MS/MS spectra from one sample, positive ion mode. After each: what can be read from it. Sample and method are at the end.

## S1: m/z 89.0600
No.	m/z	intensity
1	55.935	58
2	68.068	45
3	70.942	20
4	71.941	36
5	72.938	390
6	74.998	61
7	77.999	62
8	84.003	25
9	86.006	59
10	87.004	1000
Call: Ion formula C4H9O2+; adduct and structure open. A better scan would help confirm this. Some main peaks are unassigned, so the spectrum may be mixed. The spectrum may be mixed. Retention 13.6 min. Collision energy 30.

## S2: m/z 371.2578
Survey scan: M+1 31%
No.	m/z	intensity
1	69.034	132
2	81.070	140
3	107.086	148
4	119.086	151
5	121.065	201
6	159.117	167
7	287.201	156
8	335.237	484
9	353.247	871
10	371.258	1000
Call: Mass differences fit H2O to 353.247, 2 H2O to 335.237. Small ions: 159.117 C12H15+, 121.065 C8H9O+, 119.086 C9H11+, 107.086 C8H11+, 81.070 C6H9+, 69.034 C4H5O+. Retention 12.9 min. Collision energy 30.

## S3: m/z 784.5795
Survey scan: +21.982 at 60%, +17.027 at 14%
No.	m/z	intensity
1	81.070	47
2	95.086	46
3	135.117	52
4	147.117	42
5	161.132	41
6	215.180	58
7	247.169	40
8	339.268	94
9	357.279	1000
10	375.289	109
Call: [M+H]+ of C48H78O8; a weak lead is CC(CCC(=O)O)C1CCC2C3C(O)CC4CC(OC(=O)CCC(C)C5CCC6C7C(O)CC8CC(O)CCC8(C)C7CC(O)C56C)CCC4(C)C3CCC12C or something close to it. What was isolated is the M+1 isotope of that ion. Retention 13.1 min. Collision energy 30.

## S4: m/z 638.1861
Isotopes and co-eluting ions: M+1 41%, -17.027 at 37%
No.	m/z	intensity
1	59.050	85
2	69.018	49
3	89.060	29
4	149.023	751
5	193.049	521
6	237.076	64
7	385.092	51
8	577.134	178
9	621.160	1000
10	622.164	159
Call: Likely formula C32H28O13 ([M+NH4]+, ion C32H32NO13+). Retention 13.4 min. Collision energy 30.
Peaks: 621.160 C32H29O13+ loss of NH3 | 577.134 C30H25O12+ loss of C2H7NO | 385.092 C20H17O8+ | 237.076 C12H13O5+ | 193.049 C10H9O4+ | 149.023 C8H5O3+ | 59.050 C3H7O+
Chance of each structure for C32H28O13 [M+NH4]+: O=C1OCCOCCOC(=O)c2ccc(cc2)C(=O)OCCOC(=O)c2ccc(cc2)C(=O)OCCOC(=O)c2ccc1cc2 (0.49) | none of these (0.51)

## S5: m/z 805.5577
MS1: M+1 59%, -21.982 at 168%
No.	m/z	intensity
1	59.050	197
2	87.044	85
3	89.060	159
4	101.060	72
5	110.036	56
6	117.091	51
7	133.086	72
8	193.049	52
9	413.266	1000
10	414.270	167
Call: [M+Na]+ of C48H78O8; a weak lead is CC(CCC(=O)O)C1CCC2C3C(O)CC4CC(OC(=O)CCC(C)C5CCC6C7C(O)CC8CC(O)CCC8(C)C7CC(O)C56C)CCC4(C)C3CCC12C or something close to it. Another ion of the same compound would help confirm this. Retention 13.1 min. Collision energy 30.
Peaks: 413.266 C24H38NaO4+ | 193.049 C10H9O4+ | 117.091 C6H13O2+ | 101.060 C5H9O2+ | 87.044 C4H7O2+ | 59.050 C3H7O+

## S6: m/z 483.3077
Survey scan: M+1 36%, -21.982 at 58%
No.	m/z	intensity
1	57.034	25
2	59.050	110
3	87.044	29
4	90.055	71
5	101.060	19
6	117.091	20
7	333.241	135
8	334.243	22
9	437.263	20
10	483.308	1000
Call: Tentative composition C28H44NaO5+. Another ion of the same compound would help confirm this. Retention 13.1 min. Collision energy 30.
Peaks: 483.308 C28H44NaO5+ precursor | 333.241 C19H34NaO3+ | 117.091 C6H13O2+ | 101.060 C5H9O2+ | 87.044 C4H7O2+ | 59.050 C3H7O+ | 57.034 C3H5O+

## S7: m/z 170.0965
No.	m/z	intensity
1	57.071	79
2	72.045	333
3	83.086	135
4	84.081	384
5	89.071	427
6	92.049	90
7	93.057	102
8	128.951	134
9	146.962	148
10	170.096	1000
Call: Ion formula C12H12N+; adduct and structure open. The spectrum may be mixed. Retention 13.0 min. Collision energy 30.

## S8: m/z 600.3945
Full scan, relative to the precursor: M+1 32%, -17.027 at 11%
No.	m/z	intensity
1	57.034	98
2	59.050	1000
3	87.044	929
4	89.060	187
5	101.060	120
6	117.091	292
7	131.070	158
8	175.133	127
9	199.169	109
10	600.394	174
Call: Tentative formulas, best first: C28H58NO12+ (score 0.70, explains 97%). The first would be C28H54O12 as [M+NH4]+. Under C28H58NO12+: main product ions: 199.169 C12H23O2+, 175.133 C9H19O3+, 131.070 C6H11O3+, 117.091 C6H13O2+, 101.060 C5H9O2+, 89.060 C4H9O2+, 87.044 C4H7O2+, 59.050 C3H7O+, 57.034 C3H5O+. Retention 13.0 min. Collision energy 30.

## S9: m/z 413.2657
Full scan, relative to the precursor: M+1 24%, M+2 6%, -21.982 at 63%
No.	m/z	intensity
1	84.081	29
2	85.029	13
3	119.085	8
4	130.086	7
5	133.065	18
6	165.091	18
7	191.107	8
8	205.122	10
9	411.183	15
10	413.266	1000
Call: Small ions: 119.085 C9H11+, 85.029 C4H5O2+, 84.081 C5H10N+. Retention 13.1 min. Collision energy 30.

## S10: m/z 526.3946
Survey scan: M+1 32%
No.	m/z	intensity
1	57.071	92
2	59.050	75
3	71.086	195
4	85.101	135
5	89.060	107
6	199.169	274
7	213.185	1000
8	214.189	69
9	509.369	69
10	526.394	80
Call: Tentative composition C26H56NO9+. This spectrum alone may not be enough to confirm it. Retention 13.6 min. Collision energy 30.
Peaks: 526.394 C26H56NO9+ precursor | 509.369 C26H53O9+ loss of NH3 | 213.185 C13H25O2+ | 199.169 C12H23O2+ | 89.060 C4H9O2+ | 85.101 C6H13+ | 71.086 C5H11+ | 59.050 C3H7O+ | 57.071 C4H9+
Chance of each structure for C26H52O9 [M+NH4]+: CCCCCCCCCCCC(=O)OCCOCCOCCOCCOCCOCCOCCO (0.47) | none of these (0.53)

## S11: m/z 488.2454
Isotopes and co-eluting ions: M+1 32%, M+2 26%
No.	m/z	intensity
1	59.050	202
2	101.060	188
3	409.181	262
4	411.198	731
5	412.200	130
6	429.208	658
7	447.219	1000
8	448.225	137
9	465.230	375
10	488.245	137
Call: Small ions: 101.060 C5H9O2+, 59.050 C3H7O+. Retention 13.0 min. Collision energy 30.

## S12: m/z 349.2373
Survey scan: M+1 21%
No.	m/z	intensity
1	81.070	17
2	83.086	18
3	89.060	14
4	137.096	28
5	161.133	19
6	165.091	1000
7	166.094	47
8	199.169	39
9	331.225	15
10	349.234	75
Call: Tentative composition C21H33O4+. Retention 13.2 min. Collision energy 30.
Peaks: 349.234 C21H33O4+ precursor | 165.091 C10H13O2+

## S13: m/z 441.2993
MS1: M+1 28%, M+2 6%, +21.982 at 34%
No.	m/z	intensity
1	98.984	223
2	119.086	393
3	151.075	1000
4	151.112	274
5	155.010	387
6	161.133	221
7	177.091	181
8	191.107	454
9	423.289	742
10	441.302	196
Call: Tentative composition C28H41O4+. This spectrum alone may not be enough to confirm it. Retention 13.4 min. Collision energy 30.
Peaks: 441.302 C28H41O4+ precursor | 423.289 C28H39O3+ loss of H2O | 191.107 C12H15O2+ | 177.091 C11H13O2+ | 161.133 C12H17+ | 151.112 C10H15O+ | 151.075 C9H11O2+ | 119.086 C9H11+

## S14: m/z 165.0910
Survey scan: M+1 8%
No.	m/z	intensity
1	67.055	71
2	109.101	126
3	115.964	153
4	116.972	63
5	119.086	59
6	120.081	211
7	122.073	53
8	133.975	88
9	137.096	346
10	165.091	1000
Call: Mass differences fit CO to 137.096, CH2O2 to 119.086. Small ions: 137.096 C9H13O+, 120.081 C8H10N+, 119.086 C9H11+, 109.101 C8H13+, 67.055 C5H7+. Retention 13.2 min. Collision energy 30.

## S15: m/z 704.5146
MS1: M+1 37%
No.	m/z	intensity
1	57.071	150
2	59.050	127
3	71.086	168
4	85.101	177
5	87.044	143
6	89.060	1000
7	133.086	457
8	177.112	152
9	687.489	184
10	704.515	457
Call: [M+NH4]+ of C34H70O13; a weak lead is CCCCCCCCCCOCCOCCOCCOCCOCCOCCOCCOCCOCCOCCOCCOCCO or something close to it. Class: Organooxygen compounds. Retention 13.5 min. Collision energy 30.
Peaks: 704.515 C34H74NO13+ precursor | 687.489 C34H71O13+ loss of NH3 | 177.112 C8H17O4+ | 89.060 C4H9O2+ | 87.044 C4H7O2+ | 85.101 C6H13+ | 71.086 C5H11+ | 59.050 C3H7O+ | 57.071 C4H9+
Chance of each structure for C34H70O13 [M+NH4]+: CCCCCCCCCCOCCOCCOCCOCCOCCOCCOCCOCCOCCOCCOCCOCCO (0.52) | none of these (0.48)

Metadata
Mass spectrometer: Thermo Scientific Q Exactive Plus
